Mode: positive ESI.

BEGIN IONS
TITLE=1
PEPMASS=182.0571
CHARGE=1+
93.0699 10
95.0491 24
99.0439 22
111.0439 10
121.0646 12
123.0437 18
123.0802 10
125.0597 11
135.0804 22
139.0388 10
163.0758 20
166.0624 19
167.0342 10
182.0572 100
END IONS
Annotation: Fragments with one fitting formula: 139.0388 C7H7O3+, 125.0597 C7H9O2+, 123.0437 C7H7O2+, 121.0646 C8H9O+, 111.0439 C6H7O2+, 99.0439 C5H7O2+. Formula: undetermined. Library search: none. Retention 132 s.

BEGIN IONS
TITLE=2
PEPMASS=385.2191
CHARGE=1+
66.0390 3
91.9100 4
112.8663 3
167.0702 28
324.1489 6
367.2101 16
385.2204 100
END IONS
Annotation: Neutral losses: H2O to 367.2101. Candidate ion formulas, none certain: C18H34NaO7+ (score 0.69, explains 53%). If right, neutral C18H34O7, [M+Na]+. Assuming C18H34NaO7+: fragment formulas: 367.2101 C18H32NaO6+, 167.0702 C9H11O3+. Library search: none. Retention 134 s.

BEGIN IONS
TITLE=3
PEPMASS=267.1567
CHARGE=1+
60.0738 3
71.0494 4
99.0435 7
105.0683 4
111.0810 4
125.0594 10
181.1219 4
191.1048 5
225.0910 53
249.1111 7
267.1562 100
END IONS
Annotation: Ion formula probably C13H24NaO4+. This ion alone may not settle the call. Retention 137 s.

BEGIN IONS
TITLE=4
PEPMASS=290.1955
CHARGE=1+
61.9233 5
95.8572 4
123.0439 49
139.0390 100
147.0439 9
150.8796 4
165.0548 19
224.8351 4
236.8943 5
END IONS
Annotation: Ion formula C14H28NO5+; adduct and structure open. This scan alone may not settle the call. Confidence 0.91. Retention 139 s.
Assigned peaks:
147.0439: C9H7O2+
139.0390: C7H7O3+
123.0439: C7H7O2+

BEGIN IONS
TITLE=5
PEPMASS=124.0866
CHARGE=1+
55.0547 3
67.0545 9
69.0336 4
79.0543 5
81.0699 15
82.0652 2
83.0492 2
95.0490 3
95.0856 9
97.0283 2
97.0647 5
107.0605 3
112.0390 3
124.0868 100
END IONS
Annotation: C6H10N3+; most likely C6H9N3 as [M+H]+. No structure assigned. Retention 140 s.

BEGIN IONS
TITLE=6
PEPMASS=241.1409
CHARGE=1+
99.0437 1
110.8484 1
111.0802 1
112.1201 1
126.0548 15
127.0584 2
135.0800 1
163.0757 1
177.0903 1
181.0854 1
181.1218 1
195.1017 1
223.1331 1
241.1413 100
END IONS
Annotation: Formula: undetermined. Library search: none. Retention 141 s.

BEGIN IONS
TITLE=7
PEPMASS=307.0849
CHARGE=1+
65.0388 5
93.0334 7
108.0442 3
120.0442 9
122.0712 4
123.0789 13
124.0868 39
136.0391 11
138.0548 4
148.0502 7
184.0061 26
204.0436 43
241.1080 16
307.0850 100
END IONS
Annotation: Likely Cc1cc(C)nc(NS(=O)(=O)c2ccc(NC=O)cc2)n1 (C13H14N4O3S, [M+H]+). Likely class: Benzene and substituted derivatives. Confidence 0.73. Retention 141 s.
Assigned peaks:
307.0850: C13H15N4O3S+ (precursor)
241.1080: C13H13N4O+ (loss of H2O2S)
204.0436: C6H10N3O3S+
184.0061: C7H6NO3S+ (piece *S(=O)(=O)c1ccc(NC=O)cc1)
148.0502: C7H6N3O+
138.0548: C7H8NO2+
136.0391: C7H6NO2+
124.0868: C6H10N3+ (piece *Nc1nc(C)cc(C)n1)
123.0789: C6H9N3+•
122.0712: C6H8N3+ (piece *Nc1nc(C)cc(C)n1)
120.0442: C7H6NO+ (piece *c1ccc(NC=O)cc1)
108.0442: C6H6NO+
93.0334: C6H5O+
65.0388: C5H5+
Chance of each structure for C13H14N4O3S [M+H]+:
Cc1cc(C)nc(NS(=O)(=O)c2ccc(NC=O)cc2)n1, p=73%
other, p=27%

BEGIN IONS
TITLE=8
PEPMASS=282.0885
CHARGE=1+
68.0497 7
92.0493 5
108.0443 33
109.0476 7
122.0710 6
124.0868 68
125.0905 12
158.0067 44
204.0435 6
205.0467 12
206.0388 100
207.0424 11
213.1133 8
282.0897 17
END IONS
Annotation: Fragments with one fitting formula: 124.0868 C6H10N3+, 122.0710 C6H8N3+, 108.0443 C6H6NO+, 68.0497 C4H6N+. Formula: undetermined. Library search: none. Retention 142 s.

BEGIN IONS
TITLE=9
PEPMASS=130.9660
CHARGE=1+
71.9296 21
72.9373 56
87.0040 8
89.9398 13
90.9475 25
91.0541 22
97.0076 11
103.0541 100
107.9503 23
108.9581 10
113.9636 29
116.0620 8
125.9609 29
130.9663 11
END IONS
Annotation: Reads as iron adduct ion (FeC2H5NO2+). Confidence 0.97. Retention 143 s.

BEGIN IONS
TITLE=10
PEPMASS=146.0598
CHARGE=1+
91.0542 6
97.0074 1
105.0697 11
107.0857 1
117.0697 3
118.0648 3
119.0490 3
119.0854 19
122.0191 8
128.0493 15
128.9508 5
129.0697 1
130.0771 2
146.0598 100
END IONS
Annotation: Ion formula C9H8NO+; adduct and structure open. Retention 144 s.

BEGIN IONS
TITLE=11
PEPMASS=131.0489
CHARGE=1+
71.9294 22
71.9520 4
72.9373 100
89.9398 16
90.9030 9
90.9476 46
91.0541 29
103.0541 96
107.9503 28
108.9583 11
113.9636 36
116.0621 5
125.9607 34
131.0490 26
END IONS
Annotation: Ion formula C9H7O+; adduct and structure open. Some main peaks are unassigned, so the spectrum may be mixed. Retention 145 s.

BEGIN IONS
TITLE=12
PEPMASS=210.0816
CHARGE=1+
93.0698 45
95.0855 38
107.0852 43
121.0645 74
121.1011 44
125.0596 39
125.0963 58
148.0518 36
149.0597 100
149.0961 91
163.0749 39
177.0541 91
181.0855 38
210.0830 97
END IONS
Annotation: Fragments with one fitting formula: 149.0961 C10H13O+. Formula: undetermined. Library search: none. Retention 146 s.

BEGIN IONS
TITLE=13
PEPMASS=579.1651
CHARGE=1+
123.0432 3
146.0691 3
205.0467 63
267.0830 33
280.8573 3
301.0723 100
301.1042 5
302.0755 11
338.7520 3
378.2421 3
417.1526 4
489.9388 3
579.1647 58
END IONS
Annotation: Ion formula C25H32NaO14+; adduct and structure open. This scan alone may not settle the call. Retention 146 s.

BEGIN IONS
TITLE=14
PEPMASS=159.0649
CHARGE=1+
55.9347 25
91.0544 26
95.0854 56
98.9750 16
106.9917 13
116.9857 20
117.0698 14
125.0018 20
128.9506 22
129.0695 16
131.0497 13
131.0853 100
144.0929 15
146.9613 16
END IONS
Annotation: Fragments with one fitting formula: 91.0544 C7H7+. Formula: undetermined. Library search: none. Retention 147 s.

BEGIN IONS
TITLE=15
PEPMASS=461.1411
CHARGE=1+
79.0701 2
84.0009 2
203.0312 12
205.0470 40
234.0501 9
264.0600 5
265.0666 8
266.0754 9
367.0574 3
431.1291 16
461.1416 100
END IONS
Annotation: C21H26NaO10+; most likely C21H26O10 as [M+Na]+. No structure assigned. Confidence 0.90. Retention 147 s.
Assigned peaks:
461.1416: C21H26NaO10+ (precursor)
431.1291: C20H24NaO9+ (loss of CH2O)
266.0754: C11H15NaO6+•
264.0600: C11H13NaO6+•
234.0501: C10H11NaO5+•
205.0470: C9H10NaO4+
203.0312: C9H8NaO4+
Chance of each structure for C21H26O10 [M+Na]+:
COc1cc(C(O)C(CO)Oc2c(OC)cc(C(=O)C(O)CO)cc2OC)ccc1O (in silico), p=16%
other, p=84%

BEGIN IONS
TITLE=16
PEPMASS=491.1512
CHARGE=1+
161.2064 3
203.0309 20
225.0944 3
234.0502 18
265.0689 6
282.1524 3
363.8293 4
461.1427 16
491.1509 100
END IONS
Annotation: C22H28NaO11+; most likely C22H28O11 as [M+Na]+. No structure assigned. Confidence 0.88. Retention 148 s.
Assigned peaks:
491.1509: C22H28NaO11+ (precursor)
461.1427: C21H26NaO10+ (loss of CH2O)
265.0689: C11H14NaO6+
234.0502: C10H11NaO5+•
203.0309: C9H8NaO4+
Chance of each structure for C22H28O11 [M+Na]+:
COc1cc(C(O)C(CO)Oc2c(OC)cc(C(=O)C(O)CO)cc2OC)cc(OC)c1O (in silico), p=20%
other, p=80%

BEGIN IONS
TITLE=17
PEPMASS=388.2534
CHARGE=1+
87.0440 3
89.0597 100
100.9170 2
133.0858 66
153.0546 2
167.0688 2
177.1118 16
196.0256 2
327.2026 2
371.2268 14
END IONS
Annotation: Likely Octaethylene glycol, OCCOCCOCCOCCOCCOCCOCCOCCO (C16H34O9, [M+NH4]+). Likely class: Organooxygen compounds. Confidence 0.90. Retention 148 s.
Assigned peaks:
371.2268: C16H35O9+ (loss of NH3)
177.1118: C8H17O4+ (piece *CCOCCOCCOCCO)
133.0858: C6H13O3+ (piece *CCOCCOCCO)
89.0597: C4H9O2+ (piece *CCOCCO)
Chance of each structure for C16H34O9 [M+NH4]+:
Octaethylene glycol, OCCOCCOCCOCCOCCOCCOCCOCCO, p=90%
other, p=10%

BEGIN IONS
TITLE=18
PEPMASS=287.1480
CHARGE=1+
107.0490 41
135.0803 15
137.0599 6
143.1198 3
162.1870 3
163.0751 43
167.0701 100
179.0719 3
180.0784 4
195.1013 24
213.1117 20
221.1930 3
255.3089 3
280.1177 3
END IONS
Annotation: Tentatively COc1cc(CCCO)cc(OC)c1OC(CO)CO (C14H22O6, [M+H]+). Likely class: Benzene and substituted derivatives. Confidence 0.67. Retention 150 s.
Assigned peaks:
213.1117: C11H17O4+ (loss of C3H6O2)
195.1013: C11H15O3+ (loss of C3H8O3)
167.0701: C9H11O3+
137.0599: C8H9O2+
135.0803: C9H11O+
107.0490: C7H7O+
Chance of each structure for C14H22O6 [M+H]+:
COc1cc(CCCO)cc(OC)c1OC(CO)CO, p=67%
other, p=33%

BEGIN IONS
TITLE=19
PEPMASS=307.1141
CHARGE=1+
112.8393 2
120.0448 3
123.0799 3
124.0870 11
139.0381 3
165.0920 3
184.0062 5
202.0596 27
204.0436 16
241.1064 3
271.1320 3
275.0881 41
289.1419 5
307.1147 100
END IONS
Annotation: Ion formula probably C14H20NaO6+. This scan alone may not settle the call. Confidence 0.77. Retention 150 s.
Assigned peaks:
307.1147: C14H20NaO6+ (precursor)
275.0881: C13H16NaO5+ (loss of CH4O)
241.1064: C12H17O5+ (loss of C2H3NaO)
202.0596: C10H11NaO3+•
139.0381: C7H7O3+
123.0799: C8H11O+

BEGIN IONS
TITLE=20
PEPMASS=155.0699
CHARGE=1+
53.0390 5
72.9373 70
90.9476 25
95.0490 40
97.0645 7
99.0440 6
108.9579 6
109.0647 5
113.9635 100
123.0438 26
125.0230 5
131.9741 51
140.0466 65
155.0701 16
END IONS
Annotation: C8H11O3+; most likely C8H10O3 as [M+H]+. No structure assigned. Some main peaks are unassigned, so the spectrum may be mixed. Retention 151 s.

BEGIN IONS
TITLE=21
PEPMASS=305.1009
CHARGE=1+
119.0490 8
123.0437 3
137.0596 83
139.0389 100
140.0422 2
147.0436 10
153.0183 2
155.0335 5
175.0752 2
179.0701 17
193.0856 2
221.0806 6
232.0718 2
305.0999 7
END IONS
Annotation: Tentatively Symplocosidin, COc1cc(C2Oc3cc(O)cc(O)c3CC2O)ccc1O (C16H16O6, [M+H]+). Likely class: Flavonoids. Confidence 0.58. Retention 154 s.
Assigned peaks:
305.0999: C16H17O6+ (precursor)
221.0806: C12H13O4+ (loss of C4H4O2)
179.0701: C10H11O3+
155.0335: C7H7O4+
147.0436: C9H7O2+
139.0389: C7H7O3+
137.0596: C8H9O2+
119.0490: C8H7O+
Chance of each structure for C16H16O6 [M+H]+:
Symplocosidin, COc1cc(C2Oc3cc(O)cc(O)c3CC2O)ccc1O, p=58%
4'-O-Methylcatechin, COc1ccc(C2Oc3cc(O)cc(O)c3CC2O)cc1O, p=10%
other, p=32%

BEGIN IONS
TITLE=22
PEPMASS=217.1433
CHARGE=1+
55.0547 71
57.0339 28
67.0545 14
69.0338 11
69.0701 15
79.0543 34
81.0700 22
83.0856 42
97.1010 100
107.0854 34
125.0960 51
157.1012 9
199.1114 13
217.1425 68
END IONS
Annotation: Tentatively the lipid MG 8:0;O (C11H22O5, [M+H-H2O]+). Confidence 0.56. Retention 155 s.
Assigned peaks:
217.1425: C11H21O4+ (precursor)
125.0960: C8H13O+ (loss of C3H8O3)
107.0854: C8H11+
97.1010: C7H13+
83.0856: C6H11+
81.0700: C6H9+
79.0543: C6H7+
69.0701: C5H9+
69.0338: C4H5O+
67.0545: C5H7+
57.0339: C3H5O+
55.0547: C4H7+

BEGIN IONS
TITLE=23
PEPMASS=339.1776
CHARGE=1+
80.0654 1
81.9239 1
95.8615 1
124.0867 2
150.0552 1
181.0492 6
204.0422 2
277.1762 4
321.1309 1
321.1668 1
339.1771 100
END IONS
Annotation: Ion formula probably C16H28NaO6+. This scan alone may not settle the call. Confidence 0.77. Retention 156 s.
Assigned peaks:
339.1771: C16H28NaO6+ (precursor)
321.1668: C16H26NaO5+ (loss of H2O)
277.1762: C15H26NaO3+ (loss of CH2O3)
181.0492: C9H9O4+

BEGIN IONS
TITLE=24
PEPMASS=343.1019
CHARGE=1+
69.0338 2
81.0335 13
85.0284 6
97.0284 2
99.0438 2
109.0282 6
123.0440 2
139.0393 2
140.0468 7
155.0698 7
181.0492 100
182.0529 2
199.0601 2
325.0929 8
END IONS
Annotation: Tentatively COc1cc(C(=O)OCC2OC(O)C(O)C(O)C2O)cc(OC)c1O or a related isomer (C15H20O10, [M+H-H2O]+). Likely class: Tannins. Confidence 0.59. Retention 157 s.
Assigned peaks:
325.0929: C15H17O8+ (loss of H2O)
181.0492: C9H9O4+
155.0698: C8H11O3+
109.0282: C6H5O2+
85.0284: C4H5O2+
81.0335: C5H5O+
Chance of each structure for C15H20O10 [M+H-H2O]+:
COc1cc(C(=O)OCC2OC(O)C(O)C(O)C2O)cc(OC)c1O, p=59%
Benzoic acid + 1O, 2MeO, O-Hex, COc1cc(C(=O)OC2OC(CO)C(O)C(O)C2O)cc(OC)c1O, p=5%
other, p=36%

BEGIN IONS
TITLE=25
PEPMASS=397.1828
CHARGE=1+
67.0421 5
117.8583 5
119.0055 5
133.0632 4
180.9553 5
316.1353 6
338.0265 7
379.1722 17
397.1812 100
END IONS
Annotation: Ion formula probably C18H30NaO8+. This scan alone may not settle the call. Retention 157 s.

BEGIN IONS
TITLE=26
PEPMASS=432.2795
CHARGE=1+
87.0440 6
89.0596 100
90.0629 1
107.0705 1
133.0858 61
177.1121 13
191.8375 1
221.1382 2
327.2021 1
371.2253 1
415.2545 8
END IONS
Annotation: Likely Nonaethylene glycol, OCCOCCOCCOCCOCCOCCOCCOCCOCCO (C18H38O10, [M+NH4]+). Likely class: Organooxygen compounds. Confidence 0.88. Retention 157 s.
Assigned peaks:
415.2545: C18H39O10+ (loss of NH3)
177.1121: C8H17O4+ (piece *CCOCCOCCOCCO)
133.0858: C6H13O3+ (piece *CCOCCOCCO)
89.0596: C4H9O2+ (piece *CCOCCO)
87.0440: C4H7O2+
Chance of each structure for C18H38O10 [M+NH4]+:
Nonaethylene glycol, OCCOCCOCCOCCOCCOCCOCCOCCOCCO, p=88%
other, p=12%

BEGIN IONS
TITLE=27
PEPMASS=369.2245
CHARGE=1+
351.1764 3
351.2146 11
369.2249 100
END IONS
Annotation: Ion formula probably C18H34NaO6+. Confidence 0.86. Retention 157 s.
Assigned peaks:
369.2249: C18H34NaO6+ (precursor)
351.2146: C18H32NaO5+ (loss of H2O)

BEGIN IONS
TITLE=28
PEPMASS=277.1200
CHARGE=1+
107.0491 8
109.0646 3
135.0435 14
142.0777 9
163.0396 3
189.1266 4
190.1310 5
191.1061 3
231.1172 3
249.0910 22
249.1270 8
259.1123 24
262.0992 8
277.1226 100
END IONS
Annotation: Fragments with one fitting formula: 109.0646 C7H9O+, 107.0491 C7H7O+. Formula: undetermined. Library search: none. Retention 158 s.

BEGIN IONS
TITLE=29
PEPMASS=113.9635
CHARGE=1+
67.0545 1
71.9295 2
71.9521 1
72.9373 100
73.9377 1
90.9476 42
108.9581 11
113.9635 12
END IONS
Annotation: Reads as iron adduct ion (FeC2H4NO+). Confidence 0.97. Retention 158 s.

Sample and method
Source: Homo sapiens
Mass spectrometer: Q Exactive
This injection: treatment: sleep restriction/sleep loss; method: C18 reverse phase, positive mode, Q Exactive; extract: ethanol-water (9:1); time: visit 1; material: stool
Study: ONR Primary - Stool
Keywords: metabolomics, GNPS, Humans, Sleep
